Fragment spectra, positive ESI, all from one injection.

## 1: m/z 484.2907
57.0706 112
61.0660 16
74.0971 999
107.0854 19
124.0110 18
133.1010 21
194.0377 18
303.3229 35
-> Ion formula probably C25H42NO8+. This scan alone may not settle the call. (p = 0.71). It comes off at 7.6 min.
Peaks:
- 57.0706 = C4H9+
- 74.0971 = C4H12N+

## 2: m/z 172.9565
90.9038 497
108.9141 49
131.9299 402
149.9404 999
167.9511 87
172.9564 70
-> Reads as inorganic or metal-containing ion. (p = 0.80). It comes off at 7.6 min.

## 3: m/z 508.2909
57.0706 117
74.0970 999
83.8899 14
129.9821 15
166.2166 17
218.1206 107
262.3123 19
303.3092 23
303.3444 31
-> Ion formula probably C27H42NO8+. (p = 0.71). It comes off at 7.6 min.
Peaks:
- 57.0706 = C4H9+
- 74.0970 = C4H12N+

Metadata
Source given for the study: environmental samples
MS platform: Q Exactive
Setting: shipboard incubation experiment
Method: LC-MS/MS positive mode, Q Exactive
Material: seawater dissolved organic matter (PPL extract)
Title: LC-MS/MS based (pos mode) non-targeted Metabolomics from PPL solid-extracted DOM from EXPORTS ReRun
